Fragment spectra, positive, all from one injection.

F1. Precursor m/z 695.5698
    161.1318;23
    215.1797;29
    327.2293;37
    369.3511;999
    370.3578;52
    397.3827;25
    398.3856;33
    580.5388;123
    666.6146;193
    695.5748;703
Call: Tentative composition C47H76NaO2+. This ion alone may not settle the call. (p = 0.53). It comes off at 668 s.

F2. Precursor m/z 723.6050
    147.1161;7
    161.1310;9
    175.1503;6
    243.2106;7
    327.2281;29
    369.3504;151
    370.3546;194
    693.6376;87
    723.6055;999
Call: Tentatively the lipid CE 22:4 (C49H80O2, [M+Na]+). (p = 0.57). It comes off at 651 s.
Fragment ions: m/z 327.2281 C20H32NaO2+ | m/z 723.6055 precursor

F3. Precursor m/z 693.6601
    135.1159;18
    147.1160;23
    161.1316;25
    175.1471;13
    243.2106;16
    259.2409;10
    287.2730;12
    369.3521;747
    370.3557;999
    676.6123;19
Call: Tentative composition C48H85O2+. It comes off at 651 s.

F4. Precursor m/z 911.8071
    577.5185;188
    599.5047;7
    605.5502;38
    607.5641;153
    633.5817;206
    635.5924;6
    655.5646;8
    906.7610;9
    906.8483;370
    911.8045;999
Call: Composition C57H108NaO6+; not identified further. Likely class: Glycerolipids. This ion alone may not settle the call. (p = 0.98). It comes off at 669 s.

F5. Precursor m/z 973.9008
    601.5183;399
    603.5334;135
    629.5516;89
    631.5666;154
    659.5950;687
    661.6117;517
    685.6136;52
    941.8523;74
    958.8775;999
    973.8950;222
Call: Tentative composition C61H117N2O6+. This ion alone may not settle the call. (p = 0.62). It comes off at 670 s.
Fragment ions: m/z 629.5516 C41H73O4+ | m/z 631.5666 C41H75O4+ | m/z 973.8950 precursor

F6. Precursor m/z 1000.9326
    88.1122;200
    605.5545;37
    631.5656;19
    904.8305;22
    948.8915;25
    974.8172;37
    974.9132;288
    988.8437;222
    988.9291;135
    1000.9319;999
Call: Tentative composition C64H122NO6+. This scan alone may not settle the call. (p = 0.74). It comes off at 655 s.
Fragment ions: m/z 605.5545 C39H73O4+ | m/z 631.5656 C41H75O4+ | m/z 904.8305 C57H110NO6+ loss of C7H12 | m/z 948.8915 C60H118NO6+ loss of C4H4 | m/z 974.9132 C62H120NO6+ loss of C2H2 | m/z 1000.9319 precursor

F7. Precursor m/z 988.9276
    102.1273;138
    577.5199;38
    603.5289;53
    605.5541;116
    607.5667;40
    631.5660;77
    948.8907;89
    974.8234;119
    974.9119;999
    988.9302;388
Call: Tentative composition C63H122NO6+. (p = 0.60). It comes off at 655 s.
Fragment ions: m/z 605.5541 C39H73O4+ | m/z 607.5667 C39H75O4+ | m/z 631.5660 C41H75O4+ | m/z 948.8907 C60H118NO6+ loss of C3H4 | m/z 974.9119 C62H120NO6+ loss of CH2 | m/z 988.9302 precursor

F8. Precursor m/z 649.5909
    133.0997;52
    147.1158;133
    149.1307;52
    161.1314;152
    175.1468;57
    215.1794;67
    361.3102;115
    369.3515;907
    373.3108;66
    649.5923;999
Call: Tentatively the lipid CE 18:2 (C45H76O2, [M+H]+). (p = 0.56). It comes off at 646 s.
Fragment ions: m/z 147.1158 C11H15+ | m/z 161.1314 C12H17+ | m/z 175.1468 C13H19+ | m/z 215.1794 C16H23+ | m/z 361.3102 C24H41O2+ | m/z 369.3515 C27H45+ | m/z 373.3108 C25H41O2+ | m/z 649.5923 precursor

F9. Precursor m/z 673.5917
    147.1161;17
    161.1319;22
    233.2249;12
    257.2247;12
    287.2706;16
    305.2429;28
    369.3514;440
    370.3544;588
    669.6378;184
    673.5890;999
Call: Tentative composition C47H77O2+. It comes off at 661 s.

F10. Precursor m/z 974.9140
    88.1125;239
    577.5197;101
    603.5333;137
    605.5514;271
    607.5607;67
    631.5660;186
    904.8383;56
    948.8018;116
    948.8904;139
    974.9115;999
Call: Tentative composition C62H120NO6+. (p = 0.79). It comes off at 655 s.
Fragment ions: m/z 577.5197 C37H69O4+ | m/z 603.5333 C39H71O4+ | m/z 605.5514 C39H73O4+ | m/z 631.5660 C41H75O4+ | m/z 904.8383 C57H110NO6+ loss of C5H10 | m/z 948.8904 C60H118NO6+ loss of C2H2 | m/z 974.9115 precursor

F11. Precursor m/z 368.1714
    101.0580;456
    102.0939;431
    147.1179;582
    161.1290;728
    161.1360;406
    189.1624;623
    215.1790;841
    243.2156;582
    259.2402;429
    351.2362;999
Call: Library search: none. Formula: undetermined. By mass alone: 147.1179 C11H15+. It comes off at 663 s.

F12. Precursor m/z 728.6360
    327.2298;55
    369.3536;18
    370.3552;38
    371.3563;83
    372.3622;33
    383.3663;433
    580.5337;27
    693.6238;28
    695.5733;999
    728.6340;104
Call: Composition C50H82NO2+; not identified further. Some main peaks are unassigned, so the spectrum may be mixed. It comes off at 639 s.

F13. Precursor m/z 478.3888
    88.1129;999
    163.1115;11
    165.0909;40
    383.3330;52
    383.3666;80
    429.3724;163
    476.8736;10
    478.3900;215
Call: Tentative composition C29H52NO4+. This scan alone may not settle the call. (p = 0.84). It comes off at 671 s.
Fragment ions: m/z 88.1129 C5H14N+ | m/z 383.3330 C27H43O+ loss of C2H9NO3 | m/z 383.3666 C28H47+ loss of CH5NO4 | m/z 478.3900 precursor

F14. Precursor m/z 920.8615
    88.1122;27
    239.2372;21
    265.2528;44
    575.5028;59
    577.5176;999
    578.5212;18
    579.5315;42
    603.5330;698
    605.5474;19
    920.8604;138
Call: Likely formula C58H110O6 ([M+NH4]+, ion C58H114NO6+). Likely class: Glycerolipids. (p = 0.89). It comes off at 639 s.
Fragment ions: m/z 265.2528 C18H33O+ | m/z 577.5176 C37H69O4+ | m/z 579.5315 C37H71O4+ | m/z 920.8604 precursor

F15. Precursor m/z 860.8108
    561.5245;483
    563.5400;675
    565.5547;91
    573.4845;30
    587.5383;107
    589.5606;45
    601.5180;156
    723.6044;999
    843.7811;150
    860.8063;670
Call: Tentative composition C55H106NO5+. Likely class: Glycerolipids. (p = 0.89). It comes off at 652 s.
Fragment ions: m/z 561.5245 C37H69O3+ | m/z 563.5400 C37H71O3+ | m/z 565.5547 C37H73O3+ | m/z 587.5383 C39H71O3+ | m/z 843.7811 C55H103O5+ loss of NH3 | m/z 860.8063 precursor

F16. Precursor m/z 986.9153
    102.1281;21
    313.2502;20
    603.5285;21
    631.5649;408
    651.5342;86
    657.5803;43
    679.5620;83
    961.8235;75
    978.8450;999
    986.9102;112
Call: Composition C63H120NO6+; not identified further. This scan alone may not settle the call. Some main peaks are unassigned, so the spectrum may be mixed. It comes off at 645 s.

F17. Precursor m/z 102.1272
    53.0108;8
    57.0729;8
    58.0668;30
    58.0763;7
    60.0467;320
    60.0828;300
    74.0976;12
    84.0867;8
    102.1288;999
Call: Tentative composition C6H16N+. It comes off at 676 s.

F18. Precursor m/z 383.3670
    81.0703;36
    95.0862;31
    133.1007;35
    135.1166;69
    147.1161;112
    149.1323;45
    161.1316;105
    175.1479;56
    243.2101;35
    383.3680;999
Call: Composition C28H47+; not identified further. Likely class: Steroids and steroid derivatives. (p = 1.00). It comes off at 653 s.
Chance of each structure: Campesterol, CC(C)C(C)CCC(C)C1CCC2C3CC=C4CC(O)CCC4(C)C3CCC12C as [M+H-H2O]+ (0.30) | 6alpha-hydroxycampestanol, CC(C)C(C)CCC(C)C1CCC2C3CC(O)C4CC(O)CCC4(C)C3CCC12C as [M+H-2H2O]+ (0.04) | not listed (0.66)
Fragment ions: m/z 81.0703 C6H9+ | m/z 95.0862 C7H11+ | m/z 133.1007 C10H13+ | m/z 135.1166 C10H15+ | m/z 147.1161 C11H15+ | m/z 149.1323 C11H17+ | m/z 161.1316 C12H17+ | m/z 175.1479 C13H19+ | m/z 243.2101 C18H27+ | m/z 383.3680 precursor

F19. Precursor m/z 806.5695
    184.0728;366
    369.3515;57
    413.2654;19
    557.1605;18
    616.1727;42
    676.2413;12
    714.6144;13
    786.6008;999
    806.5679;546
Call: Tentative composition C46H81NO8P+. Some main peaks are unassigned, so the spectrum may be mixed. It comes off at 677 s.

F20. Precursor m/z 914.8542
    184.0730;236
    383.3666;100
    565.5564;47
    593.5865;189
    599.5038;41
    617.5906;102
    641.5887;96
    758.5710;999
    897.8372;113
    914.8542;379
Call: Tentative composition C59H112NO5+. It comes off at 672 s.

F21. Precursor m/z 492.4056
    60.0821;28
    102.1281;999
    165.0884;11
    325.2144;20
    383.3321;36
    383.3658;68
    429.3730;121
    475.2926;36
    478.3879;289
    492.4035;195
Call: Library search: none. Ranked ion formulas (unconfirmed): C30H54NO4+ 0.85. Top candidate: [M+H]+ of C30H53NO4. Under C30H54NO4+: fragment formulas: 478.3879 C29H52NO4+, 429.3730 C29H49O2+, 383.3658 C28H47+, 102.1281 C6H16N+. It comes off at 671 s.

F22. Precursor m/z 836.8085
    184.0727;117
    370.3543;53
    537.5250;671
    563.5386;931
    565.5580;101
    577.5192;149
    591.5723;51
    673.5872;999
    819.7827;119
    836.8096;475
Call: Composition C53H106NO5+; not identified further. Likely class: Glycerolipids. (p = 0.99). It comes off at 662 s.
Fragment ions: m/z 184.0727 C9H12O4+• | m/z 537.5250 C35H69O3+ | m/z 563.5386 C37H71O3+ | m/z 565.5580 C37H73O3+ | m/z 591.5723 C39H75O3+ | m/z 819.7827 C53H103O5+ loss of NH3 | m/z 836.8096 precursor

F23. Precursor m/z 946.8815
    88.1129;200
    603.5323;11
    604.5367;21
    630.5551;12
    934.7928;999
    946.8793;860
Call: Tentative composition C60H116NO6+. It comes off at 642 s.

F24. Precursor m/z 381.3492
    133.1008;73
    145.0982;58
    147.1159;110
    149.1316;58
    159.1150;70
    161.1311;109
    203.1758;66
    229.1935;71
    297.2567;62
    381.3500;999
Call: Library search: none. Ranked ion formulas (unconfirmed): C23H45N2O2+ 0.29. By mass alone: 133.1008 C10H13+. It comes off at 656 s.

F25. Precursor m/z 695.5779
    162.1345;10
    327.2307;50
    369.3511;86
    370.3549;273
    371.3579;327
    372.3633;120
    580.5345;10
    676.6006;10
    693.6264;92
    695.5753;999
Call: Tentative composition C47H76NaO2+. It comes off at 638 s.

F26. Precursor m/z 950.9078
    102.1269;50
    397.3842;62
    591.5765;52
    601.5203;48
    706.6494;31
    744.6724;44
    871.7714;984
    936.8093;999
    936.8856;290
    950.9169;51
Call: Tentative composition C60H118NO6+. The selected precursor is its M+2 isotope peak. It comes off at 659 s.

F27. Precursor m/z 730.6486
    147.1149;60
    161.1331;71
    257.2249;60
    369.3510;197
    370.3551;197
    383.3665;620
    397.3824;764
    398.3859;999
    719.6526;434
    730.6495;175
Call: Tentative composition C50H84NO2+. This scan alone may not settle the call. It comes off at 654 s.

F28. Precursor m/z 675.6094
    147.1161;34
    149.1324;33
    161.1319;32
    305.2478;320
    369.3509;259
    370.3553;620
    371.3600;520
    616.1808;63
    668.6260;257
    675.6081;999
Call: Tentative composition C47H79O2+. It comes off at 647 s.

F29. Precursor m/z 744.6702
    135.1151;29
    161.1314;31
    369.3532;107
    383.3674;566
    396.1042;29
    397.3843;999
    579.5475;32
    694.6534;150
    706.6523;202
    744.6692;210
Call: Tentative composition C51H86NO2+. Likely class: Steroids and steroid derivatives. (p = 0.88). It comes off at 659 s.
Fragment ions: m/z 369.3532 C27H45+ | m/z 383.3674 C28H47+ | m/z 397.3843 C29H49+ | m/z 694.6534 C47H84NO2+ loss of C4H2 | m/z 706.6523 C48H84NO2+ loss of C3H2 | m/z 744.6692 precursor

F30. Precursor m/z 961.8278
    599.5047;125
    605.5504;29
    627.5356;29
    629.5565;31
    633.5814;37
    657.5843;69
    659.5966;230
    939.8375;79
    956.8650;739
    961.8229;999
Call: Tentative composition C61H110NaO6+. It comes off at 660 s.

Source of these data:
Sample origin: Mus musculus
Study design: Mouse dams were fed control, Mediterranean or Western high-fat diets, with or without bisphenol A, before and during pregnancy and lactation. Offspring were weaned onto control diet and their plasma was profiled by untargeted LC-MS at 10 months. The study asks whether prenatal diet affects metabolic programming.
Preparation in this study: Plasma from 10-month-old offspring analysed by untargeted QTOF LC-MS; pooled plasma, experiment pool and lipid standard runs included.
Sample: material: plasma; time: 10 months; treatment: maternal control diet plus BPA
Data set: Metabolomics Workbench ST000670 - GNPS - Exposure to high fat diets and bisphenol
